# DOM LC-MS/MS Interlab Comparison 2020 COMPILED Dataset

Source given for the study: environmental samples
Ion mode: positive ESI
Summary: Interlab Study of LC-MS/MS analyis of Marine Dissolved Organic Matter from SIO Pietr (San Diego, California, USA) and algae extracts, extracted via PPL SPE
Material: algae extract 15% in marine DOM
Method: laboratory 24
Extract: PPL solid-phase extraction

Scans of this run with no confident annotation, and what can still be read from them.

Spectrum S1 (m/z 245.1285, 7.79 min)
69.0700:12[C5H9+] 84.0808:15[C5H10N+] 86.0600:12[C4H8NO+] 86.0965:259[C5H12N+] 87.0442:16[C4H7O2+] 111.0440:13[C6H7O2+] 114.0914:12[C6H12NO+] 115.0391:32 125.0597:11[C7H9O2+] 126.0915:72[C7H12NO+] 132.1019:12 142.0322:21 153.0546:10 167.0706:14 181.0862:15 185.0809:15 203.1392:17 209.0810:11 213.1237:24 227.0805:23 227.0916:12 245.1286:999[C14H17N2O2+ (precursor)]
Assignment: Ion C14H17N2O2+, likely [M+H]+ of C14H16N2O2; structure open. Confidence 0.80.

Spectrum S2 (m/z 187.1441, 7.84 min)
67.0544:68[C5H7+] 81.0700:79[C6H9+] 99.0442:61[C5H7O2+ (C4H12N2 lost)] 107.0856:95[C8H11+ (CH8N2O2 lost)] 109.0649:95[C7H9O+ (C2H10N2O lost)] 109.1013:159[C8H13+ (CH6N2O2 lost)] 113.0597:69[C6H9O2+ (C3H10N2 lost)] 123.0805:60[C8H11O+ (CH8N2O lost)] 125.0962:127[C8H13O+ (CH6N2O lost)] 127.0391:148 127.0754:81[C7H11O2+ (C2H8N2 lost)] 135.0805:104 142.1228:115[C8H16NO+ (CH3NO lost)] 153.0911:112 155.0340:91 156.0114:206 156.1020:70[C8H14NO2+ (CH5N lost)] 169.0431:345 169.0861:76 170.1177:999[C9H16NO2+ (NH3 lost)] 174.0222:151 187.1441:299[C9H19N2O2+ (precursor)]
Assignment: Tentative composition C9H19N2O2+. This spectrum alone may not be enough to confirm it. Confidence 0.84.
Possible structures for C9H18N2O2 [M+H]+ (probability): 27% nonanediamide, NC(=O)CCCCCCCC(N)=O; 73% something else

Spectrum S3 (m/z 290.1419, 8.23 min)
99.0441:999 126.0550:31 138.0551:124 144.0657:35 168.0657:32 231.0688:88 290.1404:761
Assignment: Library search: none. Candidate ion formulas, none certain: C13H24NO4S+ (score 0.89, explains 76%). Top candidate: [M+H]+ of C13H23NO4S. Under C13H24NO4S+: fragment formulas: 231.0688 C10H15O4S+, 138.0551 C7H8NO2+, 99.0441 C5H7O2+.

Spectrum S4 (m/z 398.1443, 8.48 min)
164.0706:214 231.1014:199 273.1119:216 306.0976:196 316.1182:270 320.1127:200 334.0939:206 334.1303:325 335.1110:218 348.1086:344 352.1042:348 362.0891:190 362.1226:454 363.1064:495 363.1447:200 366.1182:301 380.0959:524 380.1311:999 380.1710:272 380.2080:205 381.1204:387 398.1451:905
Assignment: Tentative composition C18H24NO9+.

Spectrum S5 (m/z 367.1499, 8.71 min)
201.0912:83[C13H13O2+] 213.0913:91[C14H13O2+] 215.0703:88[C13H11O3+] 215.1068:104[C14H15O2+] 217.0863:88[C13H13O3+] 229.0860:91[C14H13O3+] 257.1172:111[C16H17O3+] 259.0969:88[C15H15O4+] 261.1111:96 275.0907:140 275.1278:90[C16H19O4+ (CH4N2O3 lost)] 303.0847:178 303.1204:172 317.1153:93 321.0956:187 321.1336:87 331.0804:95 331.1145:188 335.1245:241[C16H19N2O6+ (CH4O lost)] 349.0916:164 349.1388:402[C17H21N2O6+ (H2O lost)] 367.1501:999[C17H23N2O7+ (precursor)]
Assignment: Tentative composition C17H23N2O7+. This ion alone may not settle the call. Confidence 0.82.

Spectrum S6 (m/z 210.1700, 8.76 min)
57.0338:69[C3H5O+] 59.0494:999[C3H7O+] 117.0911:670[C6H13O2+ (C3H11NO2 lost)] 135.1016:35 150.0552:63 150.0916:54 150.1279:38 164.0708:37 164.1072:62 166.0502:58 168.0657:44 168.1019:58 175.1331:62[C9H19O3+ (H2O + NH3 lost)] 178.0503:55 178.0863:79 182.0814:54 182.1178:32 192.0657:118 192.1023:111 192.1383:95 193.0863:45 193.1436:371[C9H21O4+ (NH3 lost)]
Assignment: Ion C9H24NO4+, likely [M+NH4]+ of C9H20O4; structure open. Likely class: Organooxygen compounds. A better scan would help confirm this. Confidence 0.92.

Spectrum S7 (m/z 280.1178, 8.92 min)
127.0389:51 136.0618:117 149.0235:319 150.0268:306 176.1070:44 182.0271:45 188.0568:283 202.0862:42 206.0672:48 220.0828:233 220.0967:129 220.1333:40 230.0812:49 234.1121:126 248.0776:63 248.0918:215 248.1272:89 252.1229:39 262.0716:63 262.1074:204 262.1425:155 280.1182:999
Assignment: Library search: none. No confident formula. Mass differences fit H2O to 262.1074, CH4O to 248.0918, CH2O2 to 234.1121, C2H4O2 to 220.0967. By mass alone: 136.0618 C5H6N5+, 127.0389 C6H7O3+.

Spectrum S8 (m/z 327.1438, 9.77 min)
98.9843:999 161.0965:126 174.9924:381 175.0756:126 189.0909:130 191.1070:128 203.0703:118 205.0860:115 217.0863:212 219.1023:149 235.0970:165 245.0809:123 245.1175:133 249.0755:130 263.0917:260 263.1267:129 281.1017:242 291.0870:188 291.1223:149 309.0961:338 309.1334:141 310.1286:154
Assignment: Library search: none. No confident formula. Mass differences fit H2O to 309.1334, 2 H2O to 291.1223, C2H6O to 281.1017.

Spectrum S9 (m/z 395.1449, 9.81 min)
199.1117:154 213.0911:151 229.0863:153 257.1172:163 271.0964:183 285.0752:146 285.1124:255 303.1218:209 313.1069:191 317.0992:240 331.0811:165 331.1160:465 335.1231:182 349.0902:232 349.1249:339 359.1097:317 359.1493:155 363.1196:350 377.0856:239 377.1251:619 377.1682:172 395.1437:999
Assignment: Reads as metal adduct ion. Confidence 0.67.

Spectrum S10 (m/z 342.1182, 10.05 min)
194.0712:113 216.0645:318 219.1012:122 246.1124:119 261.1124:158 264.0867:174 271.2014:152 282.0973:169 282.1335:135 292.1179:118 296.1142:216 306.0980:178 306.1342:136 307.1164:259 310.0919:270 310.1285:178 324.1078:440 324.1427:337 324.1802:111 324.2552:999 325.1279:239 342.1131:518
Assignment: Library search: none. No confident formula. Mass differences fit H2O to 324.1078, CH4O to 310.0919, 2 H2O to 306.0980, C2H4O2 to 282.0973.

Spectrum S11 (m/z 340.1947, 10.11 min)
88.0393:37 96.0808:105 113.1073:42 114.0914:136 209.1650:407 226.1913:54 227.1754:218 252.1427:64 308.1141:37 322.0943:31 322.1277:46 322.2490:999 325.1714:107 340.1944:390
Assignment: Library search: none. No confident formula. By mass alone: 114.0914 C6H12NO+, 96.0808 C6H10N+.

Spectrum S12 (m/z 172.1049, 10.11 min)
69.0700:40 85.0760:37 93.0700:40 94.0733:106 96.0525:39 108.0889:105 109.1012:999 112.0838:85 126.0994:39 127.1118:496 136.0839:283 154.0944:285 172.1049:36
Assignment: Ion C9H15O3+, likely [M+H]+ of C9H14O3; structure open. What was isolated is the M+1 isotope of that ion. Confidence 0.90.

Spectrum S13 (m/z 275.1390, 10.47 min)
84.0445:57[C4H6NO+] 86.0965:293[C5H12N+] 117.0546:29[C5H9O3+] 130.0499:26[C5H8NO3+] 143.0856:27[C11H11+] 146.1176:345 173.0961:29[C12H13O+] 187.0757:31[C12H11O2+ (C3H8N2O lost)] 201.0912:34[C13H13O2+ (C2H6N2O lost)] 212.1283:39 214.1228:165[C14H16NO+ (CH3NO2 lost)] 215.0704:32[C13H11O3+ (C2H8N2 lost)] 215.1070:58[C14H15O2+ (CH4N2O lost)] 229.0865:42[C14H13O3+ (CH6N2 lost)] 229.1223:43 231.1133:38[C13H15N2O2+ (C2H4O lost)] 243.0767:29 243.1129:83[C14H15N2O2+ (CH4O lost)] 257.1293:98[C15H17N2O2+ (H2O lost)] 258.1129:167[C15H16NO3+ (NH3 lost)] 258.1337:77 275.1395:999[C15H19N2O3+ (precursor)]
Assignment: Ion formula C15H19N2O3+; adduct and structure open. A better scan would help confirm this. Confidence 0.94.

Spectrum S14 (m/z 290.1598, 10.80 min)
84.0445:313[C4H6NO+] 86.0965:790[C5H12N+] 87.0999:418 101.0596:171[C5H9O2+] 111.0803:193[C7H11O+] 127.0752:181[C7H11O2+] 139.1116:171[C9H15O+] 144.0656:359[C6H10NO3+] 145.0693:249 146.1177:768[C7H16NO2+] 147.1210:795 167.1064:181[C10H15O2+] 168.1019:239[C9H14NO2+] 169.0861:999[C9H13O3+] 185.1170:181[C10H17O3+] 227.1279:438[C12H19O4+ (CH5NO2 lost)] 237.1116:177[C13H17O4+ (2 H2O + NH3 lost)] 255.1229:279[C13H19O5+ (H2O + NH3 lost)] 272.0912:188 272.1680:604 273.1327:269[C13H21O6+ (NH3 lost)] 273.1519:335
Assignment: Tentative composition C13H24NO6+. Confidence 0.75.

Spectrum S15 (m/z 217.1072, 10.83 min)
69.0700:416[C5H9+] 83.0492:90[C5H7O+] 89.0598:162[C4H9O2+] 101.0598:107[C5H9O2+] 111.0442:372[C6H7O2+] 111.1169:466[C8H15+] 121.0649:68[C8H9O+ (C2H8O4 lost)] 129.0547:197[C6H9O3+ (C4H8O2 lost)] 139.0756:163[C8H11O2+ (C2H6O3 lost)] 149.0347:150 153.0910:61[C9H13O2+ (CH2O2 + H2O lost)] 155.0704:754[C8H11O3+ (C2H6O2 lost)] 157.0863:66[C8H13O3+ (C2H4O2 lost)] 167.0704:107[C9H11O3+ (CH6O2 lost)] 171.1170:75 172.0969:67 173.0811:964[C8H13O4+ (C2H4O lost)] 185.0099:72 189.0910:73 199.0867:86 199.0967:168[C10H15O4+ (H2O lost)] 217.1072:999[C10H17O5+ (precursor)]
Assignment: Ion C10H17O5+, likely [M+H]+ of C10H16O5; structure open. A better scan would help confirm this. Confidence 0.82.
Possible structures (probability): 26% Lactone G (AA-DEG), O=C1CCCCC(=O)OCCOCCO1 as [M+H]+; 8% bis(2-hydroxyethyl) hexanedioate, O=C(CCCCC(=O)OCCO)OCCO as [M+H-H2O]+; 3% 6-[2-(2-hydroxyethoxy)ethoxy]-6-oxohexanoic acid, O=C(O)CCCCC(=O)OCCOCCO as [M+H-H2O]+; 63% something else
